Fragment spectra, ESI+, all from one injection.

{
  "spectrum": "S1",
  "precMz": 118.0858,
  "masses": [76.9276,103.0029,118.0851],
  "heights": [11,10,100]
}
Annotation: Composition C5H12NO2+; not identified further. This scan alone may not settle the call. It comes off at 375 s.

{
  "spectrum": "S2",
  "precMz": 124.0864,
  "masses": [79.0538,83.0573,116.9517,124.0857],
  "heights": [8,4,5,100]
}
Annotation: Composition C6H10N3+; not identified further. It comes off at 382 s.

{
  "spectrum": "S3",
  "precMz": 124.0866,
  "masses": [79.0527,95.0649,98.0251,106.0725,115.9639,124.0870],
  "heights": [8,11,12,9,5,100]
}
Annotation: C6H10N3+; most likely C6H9N3 as [M+H]+. No structure assigned. It comes off at 373 s.

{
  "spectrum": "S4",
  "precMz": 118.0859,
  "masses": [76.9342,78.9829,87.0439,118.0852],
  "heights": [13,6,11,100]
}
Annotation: Losses from the precursor: CH5N to 87.0439. Composition C5H12NO2+; not identified further. It comes off at 374 s.

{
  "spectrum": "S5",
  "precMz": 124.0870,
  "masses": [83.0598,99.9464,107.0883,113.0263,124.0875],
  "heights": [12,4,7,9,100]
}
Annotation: Composition C6H10N3+; not identified further. It comes off at 377 s.

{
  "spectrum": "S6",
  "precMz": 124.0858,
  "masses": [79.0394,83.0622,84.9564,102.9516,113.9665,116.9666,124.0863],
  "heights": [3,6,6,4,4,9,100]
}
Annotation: Best ion formula, uncertain: C6H10N3+. This scan alone may not settle the call. It comes off at 384 s.

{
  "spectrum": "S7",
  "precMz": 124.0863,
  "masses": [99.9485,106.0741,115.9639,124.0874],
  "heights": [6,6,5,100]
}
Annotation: Best ion formula, uncertain: C6H10N3+. It comes off at 375 s.

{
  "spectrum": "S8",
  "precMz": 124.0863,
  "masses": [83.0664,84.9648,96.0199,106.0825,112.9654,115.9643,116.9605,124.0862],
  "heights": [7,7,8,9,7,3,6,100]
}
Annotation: Composition C6H10N3+; not identified further. This scan alone may not settle the call. It comes off at 370 s.

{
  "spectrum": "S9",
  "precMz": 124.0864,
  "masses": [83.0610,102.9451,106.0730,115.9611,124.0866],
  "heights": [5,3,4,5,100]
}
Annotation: Composition C6H10N3+; not identified further. It comes off at 374 s.

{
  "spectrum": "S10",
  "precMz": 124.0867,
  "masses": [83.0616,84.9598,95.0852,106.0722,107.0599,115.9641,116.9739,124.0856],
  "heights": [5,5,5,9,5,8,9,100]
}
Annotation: Losses from the precursor: NH3 to 107.0599. Composition C6H10N3+; not identified further. It comes off at 369 s.

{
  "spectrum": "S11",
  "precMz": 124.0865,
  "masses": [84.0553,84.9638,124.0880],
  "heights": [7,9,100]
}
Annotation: Best ion formula, uncertain: C6H10N3+. This scan alone may not settle the call. It comes off at 372 s.

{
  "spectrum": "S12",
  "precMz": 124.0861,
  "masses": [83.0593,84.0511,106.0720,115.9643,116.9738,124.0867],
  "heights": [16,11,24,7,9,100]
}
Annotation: Best ion formula, uncertain: C6H10N3+. It comes off at 371 s.

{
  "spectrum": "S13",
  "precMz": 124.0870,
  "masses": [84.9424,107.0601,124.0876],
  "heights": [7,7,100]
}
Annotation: Losses from the precursor: NH3 to 107.0601. C6H10N3+; most likely C6H9N3 as [M+H]+. No structure assigned. This scan alone may not settle the call. It comes off at 385 s.
Possible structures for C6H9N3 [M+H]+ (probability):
2-amino-4,6-dimethylpyrimidine, Cc1cc(C)nc(N)n1, p=0.28
benzene-1,3,5-triamine, Nc1cc(N)cc(N)c1, p=0.03
other, p=0.69

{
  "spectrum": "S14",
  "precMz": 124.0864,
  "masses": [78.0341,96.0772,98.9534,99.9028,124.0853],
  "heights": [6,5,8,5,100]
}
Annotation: Best ion formula, uncertain: C6H10N3+. It comes off at 376 s.

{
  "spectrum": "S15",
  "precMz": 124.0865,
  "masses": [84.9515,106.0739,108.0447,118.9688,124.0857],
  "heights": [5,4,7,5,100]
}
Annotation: Best ion formula, uncertain: C6H10N3+. It comes off at 369 s.

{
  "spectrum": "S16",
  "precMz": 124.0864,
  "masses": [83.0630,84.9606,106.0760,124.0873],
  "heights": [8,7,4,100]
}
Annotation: Best ion formula, uncertain: C6H10N3+. It comes off at 368 s.

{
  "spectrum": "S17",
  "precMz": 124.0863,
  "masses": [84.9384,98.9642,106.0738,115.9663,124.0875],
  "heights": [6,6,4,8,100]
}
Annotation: Best ion formula, uncertain: C6H10N3+. It comes off at 382 s.

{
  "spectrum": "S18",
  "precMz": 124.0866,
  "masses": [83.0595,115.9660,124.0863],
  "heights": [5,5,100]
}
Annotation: Composition C6H10N3+; not identified further. This scan alone may not settle the call. It comes off at 370 s.

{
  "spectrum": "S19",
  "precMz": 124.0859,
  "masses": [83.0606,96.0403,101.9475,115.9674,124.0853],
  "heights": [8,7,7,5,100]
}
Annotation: Best ion formula, uncertain: C6H10N3+. This scan alone may not settle the call. It comes off at 373 s.

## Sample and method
Organism listed for the study: Homo sapiens
Mass spectrometer: maXis
Method: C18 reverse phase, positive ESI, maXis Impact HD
Material: culture supernatant
Extract: SPE, 100% methanol elution
Medium: tryptic soy broth
Setting: anaerobic
Strain: Lactobacillus gasseri EX336960VC15
Project: HMP cultures full set
